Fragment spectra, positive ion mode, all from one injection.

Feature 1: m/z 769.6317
1. 303.2456 [0.03]
2. 465.4822 [0.04]
3. 467.5127 [0.14]
4. 487.4669 [0.36]
5. 489.4628 [1.00] C31H62NaO2+
6. 491.5053 [0.05]
7. 513.4785 [0.53]
8. 515.4654 [0.06]
9. 519.5279 [0.09]
10. 541.5290 [0.85]
11. 547.5351 [0.08]
12. 569.5530 [0.79] C36H73O4+
13. 575.5577 [0.07]
14. 597.5931 [0.51] C40H78NaO+
15. 625.6240 [0.13] C42H82NaO+
16. 750.8737 [0.08]
17. 751.8372 [0.10]
Result: Ion C47H86NaO6+, likely [M+Na]+ of C47H86O6; structure open. A better scan would help confirm this. It comes off at 1565 s.

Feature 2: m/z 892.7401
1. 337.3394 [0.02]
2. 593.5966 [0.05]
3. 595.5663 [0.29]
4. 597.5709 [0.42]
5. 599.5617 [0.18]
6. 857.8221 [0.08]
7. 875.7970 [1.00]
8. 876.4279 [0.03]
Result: Ion formula probably C57H98NO6+. Some main peaks are unassigned, so the spectrum may be mixed. It comes off at 1567 s.

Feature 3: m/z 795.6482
1. 491.4223 [0.07] C33H56NaO+
2. 493.4633 [0.11] C32H61O3+
3. 513.4584 [0.85]
4. 515.4449 [1.00]
5. 541.4684 [0.20]
6. 567.4664 [0.11]
7. 569.4921 [0.09]
8. 595.5229 [0.21]
9. 601.5950 [0.08] C41H77O2+
10. 623.5629 [0.84] C39H75O5+
11. 777.7683 [0.05]
Result: Ion C49H88NaO6+, likely [M+Na]+ of C49H88O6; structure open. Class: Glycerolipids. A better scan would help confirm this. It comes off at 1567 s.

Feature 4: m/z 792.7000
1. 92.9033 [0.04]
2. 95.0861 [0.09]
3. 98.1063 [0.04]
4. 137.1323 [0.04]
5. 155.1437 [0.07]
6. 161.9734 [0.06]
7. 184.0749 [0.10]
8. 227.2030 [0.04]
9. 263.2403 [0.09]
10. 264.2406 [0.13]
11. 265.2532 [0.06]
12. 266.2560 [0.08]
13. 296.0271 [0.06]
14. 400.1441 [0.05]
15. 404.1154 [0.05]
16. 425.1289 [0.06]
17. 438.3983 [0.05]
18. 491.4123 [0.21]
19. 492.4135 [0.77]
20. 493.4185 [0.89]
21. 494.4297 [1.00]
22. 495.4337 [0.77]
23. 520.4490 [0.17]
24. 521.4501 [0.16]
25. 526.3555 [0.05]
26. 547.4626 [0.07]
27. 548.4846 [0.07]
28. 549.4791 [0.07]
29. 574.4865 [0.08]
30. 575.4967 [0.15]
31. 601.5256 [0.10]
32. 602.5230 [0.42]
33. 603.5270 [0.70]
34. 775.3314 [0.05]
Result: Ion formula probably C49H92NO6+. The selected precursor is its M+2 isotope peak. It comes off at 1568 s.

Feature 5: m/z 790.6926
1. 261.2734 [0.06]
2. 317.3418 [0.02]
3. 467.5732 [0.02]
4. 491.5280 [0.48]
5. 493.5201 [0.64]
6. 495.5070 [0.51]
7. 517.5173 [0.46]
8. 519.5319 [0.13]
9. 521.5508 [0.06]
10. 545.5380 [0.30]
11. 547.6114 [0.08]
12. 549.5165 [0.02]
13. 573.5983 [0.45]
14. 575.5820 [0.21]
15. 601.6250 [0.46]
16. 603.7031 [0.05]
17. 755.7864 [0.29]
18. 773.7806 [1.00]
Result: Ion formula probably C49H92NO6+. A better scan would help confirm this. It comes off at 1572 s.

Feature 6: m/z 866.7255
1. 269.2284 [0.02]
2. 285.2355 [0.05]
3. 287.3372 [0.02]
4. 311.2736 [0.04]
5. 317.2155 [0.05]
6. 337.3912 [0.03]
7. 339.3167 [0.05]
8. 519.4943 [0.12] C38H63+
9. 521.5007 [0.40]
10. 543.5048 [0.02]
11. 545.5078 [0.54] C40H65+
12. 547.4982 [0.53] C35H65NO3+•
13. 551.5493 [0.03]
14. 565.5228 [0.03]
15. 567.4782 [0.08] C38H63O3+
16. 569.5034 [0.11]
17. 571.5100 [0.11] C38H67O3+
18. 573.5408 [0.06] C42H69+
19. 575.5429 [0.03]
20. 593.5330 [0.13] C41H69O2+
21. 595.4608 [0.06]
22. 597.5399 [0.04]
23. 599.5491 [0.13]
24. 601.5586 [0.10] C40H73O3+
25. 621.5339 [0.15] C38H71NO5+•
26. 623.6428 [0.14]
27. 625.5479 [0.15]
28. 649.5874 [0.04]
29. 831.7472 [0.09]
30. 849.7439 [1.00]
Result: Ion formula probably C55H96NO6+. Class: Glycerolipids. It comes off at 1576 s.

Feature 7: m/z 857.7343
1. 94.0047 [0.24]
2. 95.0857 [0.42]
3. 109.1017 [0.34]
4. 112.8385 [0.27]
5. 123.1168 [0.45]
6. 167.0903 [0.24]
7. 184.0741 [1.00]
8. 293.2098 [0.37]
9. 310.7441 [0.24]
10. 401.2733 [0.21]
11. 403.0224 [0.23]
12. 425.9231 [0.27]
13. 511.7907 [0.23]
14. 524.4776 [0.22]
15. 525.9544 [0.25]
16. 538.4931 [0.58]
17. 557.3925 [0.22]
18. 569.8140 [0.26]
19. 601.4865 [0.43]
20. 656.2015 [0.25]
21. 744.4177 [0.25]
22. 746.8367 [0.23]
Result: Fragments with one fitting formula: 123.1168 C9H15+, 109.1017 C8H13+, 95.0857 C7H11+. It comes off at 1576 s.

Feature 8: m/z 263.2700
1. 132.1387 [1.00] C7H18NO+
2. 146.1544 [0.02]
Result: Ion formula probably C14H35N2O2+. It comes off at 1577 s.

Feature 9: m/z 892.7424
1. 91.0543 [0.16] C7H7+
2. 93.0700 [0.16] C7H9+
3. 95.0856 [0.25] C7H11+
4. 105.0700 [0.12] C8H9+
5. 107.0858 [0.13] C8H11+
6. 109.1014 [0.18] C8H13+
7. 117.0702 [0.11] C9H9+
8. 119.0858 [0.17] C9H11+
9. 121.1016 [0.26] C9H13+
10. 123.1172 [0.11] C9H15+
11. 131.0860 [0.15] C10H11+
12. 133.1017 [0.14] C10H13+
13. 135.1173 [0.19] C10H15+
14. 145.1017 [0.11] C11H13+
15. 147.1175 [0.10] C11H15+
16. 149.1331 [0.09] C11H17+
17. 159.1172 [0.09] C12H15+
18. 161.1332 [0.10] C12H17+
19. 163.1487 [0.08] C12H19+
20. 175.1487 [0.08] C13H19+
21. 201.1645 [0.12] C15H21+
22. 237.2225 [0.10] C16H29O+
23. 311.2594 [0.16] C19H35O3+
24. 317.2099 [1.00]
25. 318.2132 [0.34]
26. 337.2751 [0.11] C21H37O3+
27. 547.4740 [0.14] C35H63O4+
28. 571.4743 [0.16] C37H63O4+
29. 573.4897 [0.37] C37H65O4+
30. 595.4739 [0.09] C39H63O4+
31. 597.4896 [0.16] C39H65O4+
32. 611.4663 [0.08] C39H63O5+
33. 612.4711 [0.07]
34. 621.4899 [0.12] C41H65O4+
35. 635.4669 [0.10] C41H63O5+
36. 636.4703 [0.10]
Result: Composition C57H98NO6+; not identified further. Class: Glycerolipids. It comes off at 1578 s.

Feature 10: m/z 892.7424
1. 267.2511 [0.03]
2. 285.2321 [0.04]
3. 311.2974 [0.07]
4. 317.2363 [0.16] C20H31NO2+•
5. 318.2179 [0.03]
6. 337.3182 [0.03]
7. 545.5179 [0.04]
8. 547.4966 [0.35]
9. 569.4866 [0.02]
10. 571.5432 [0.34] C39H71O2+
11. 573.5330 [0.84]
12. 575.5221 [0.05] C41H67O+
13. 577.5567 [0.05] C38H73O3+
14. 593.5403 [0.14]
15. 595.5222 [0.15]
16. 597.5366 [0.21]
17. 598.5635 [0.02]
18. 599.5623 [0.08] C37H75O5+
19. 601.6298 [0.04]
20. 611.5151 [0.03]
21. 619.5363 [0.19] C42H69NO2+•
22. 621.5539 [0.24]
23. 623.5590 [0.05]
24. 635.5387 [0.05] C43H71O3+
25. 636.5474 [0.03]
26. 857.7638 [0.09]
27. 875.7727 [1.00]
Result: Composition C57H98NO6+; not identified further. Class: Glycerolipids. A better scan would help confirm this. It comes off at 1579 s.

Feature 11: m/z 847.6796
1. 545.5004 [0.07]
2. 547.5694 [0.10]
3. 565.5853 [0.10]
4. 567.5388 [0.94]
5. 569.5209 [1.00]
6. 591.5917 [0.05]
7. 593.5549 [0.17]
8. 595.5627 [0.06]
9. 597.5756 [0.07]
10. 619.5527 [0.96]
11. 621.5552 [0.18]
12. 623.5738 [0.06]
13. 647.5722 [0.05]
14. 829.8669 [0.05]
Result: Composition C53H92NaO6+; not identified further. A better scan would help confirm this. It comes off at 1583 s.

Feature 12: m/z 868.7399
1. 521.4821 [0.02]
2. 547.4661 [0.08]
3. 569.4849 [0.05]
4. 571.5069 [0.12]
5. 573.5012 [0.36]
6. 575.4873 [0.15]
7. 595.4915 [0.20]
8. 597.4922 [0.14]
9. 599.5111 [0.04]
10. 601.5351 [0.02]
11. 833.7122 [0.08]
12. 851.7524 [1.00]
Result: Ion formula probably C55H98NO6+. A better scan would help confirm this. Some main peaks are unassigned, so the spectrum may be mixed. It comes off at 1592 s.

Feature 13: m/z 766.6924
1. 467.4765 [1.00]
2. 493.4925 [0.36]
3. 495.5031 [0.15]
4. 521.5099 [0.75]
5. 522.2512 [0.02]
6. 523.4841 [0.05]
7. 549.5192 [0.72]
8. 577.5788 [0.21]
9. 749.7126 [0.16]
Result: Ion formula probably C47H92NO6+. A better scan would help confirm this. It comes off at 1595 s.

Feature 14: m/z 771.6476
1. 467.4800 [0.12]
2. 489.4742 [1.00]
3. 493.5166 [0.08]
4. 515.5091 [0.65]
5. 517.5002 [0.13] C35H65O2+
6. 521.5401 [0.11]
7. 543.5360 [0.82] C34H71O4+
8. 545.5588 [0.06]
9. 549.5585 [0.09]
10. 571.5677 [0.75] C36H75O4+
11. 577.6301 [0.07] C40H81O+
12. 599.6105 [0.48] C40H80NaO+
13. 752.8314 [0.09]
14. 753.8242 [0.05]
Result: Composition C47H88NaO6+; not identified further. Class: Glycerolipids. A better scan would help confirm this. It comes off at 1597 s.

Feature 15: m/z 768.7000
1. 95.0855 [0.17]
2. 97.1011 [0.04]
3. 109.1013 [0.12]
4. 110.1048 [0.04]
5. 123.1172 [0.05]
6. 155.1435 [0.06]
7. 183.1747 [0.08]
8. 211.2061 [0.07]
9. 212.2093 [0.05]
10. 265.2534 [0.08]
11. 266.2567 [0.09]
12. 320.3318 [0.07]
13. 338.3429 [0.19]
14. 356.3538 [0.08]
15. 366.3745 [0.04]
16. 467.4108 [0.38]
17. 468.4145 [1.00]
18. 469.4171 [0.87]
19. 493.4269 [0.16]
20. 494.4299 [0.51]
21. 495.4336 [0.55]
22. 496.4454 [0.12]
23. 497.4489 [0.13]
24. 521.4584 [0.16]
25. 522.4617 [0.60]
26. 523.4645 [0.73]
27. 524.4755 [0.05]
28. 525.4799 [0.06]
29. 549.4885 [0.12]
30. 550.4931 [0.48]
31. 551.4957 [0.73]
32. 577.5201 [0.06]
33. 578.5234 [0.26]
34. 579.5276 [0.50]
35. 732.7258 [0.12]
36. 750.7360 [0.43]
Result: Ion formula probably C47H92NO6+. The selected precursor is its M+2 isotope peak. It comes off at 1597 s.

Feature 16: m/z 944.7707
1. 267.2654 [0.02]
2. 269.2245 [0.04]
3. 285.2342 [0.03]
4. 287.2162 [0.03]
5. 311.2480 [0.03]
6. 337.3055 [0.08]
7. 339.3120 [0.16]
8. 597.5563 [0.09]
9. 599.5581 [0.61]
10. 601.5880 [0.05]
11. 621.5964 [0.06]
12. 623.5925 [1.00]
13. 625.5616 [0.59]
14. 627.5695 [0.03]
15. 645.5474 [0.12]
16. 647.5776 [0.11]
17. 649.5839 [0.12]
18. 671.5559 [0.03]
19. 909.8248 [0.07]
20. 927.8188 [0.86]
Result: Ion formula probably C61H102NO6+. It comes off at 1600 s.

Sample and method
Mass spectrometer: LTQ Velos ETD
Method: LC-MS/MS lipidomics, positive mode
Run type: pooled QC
Data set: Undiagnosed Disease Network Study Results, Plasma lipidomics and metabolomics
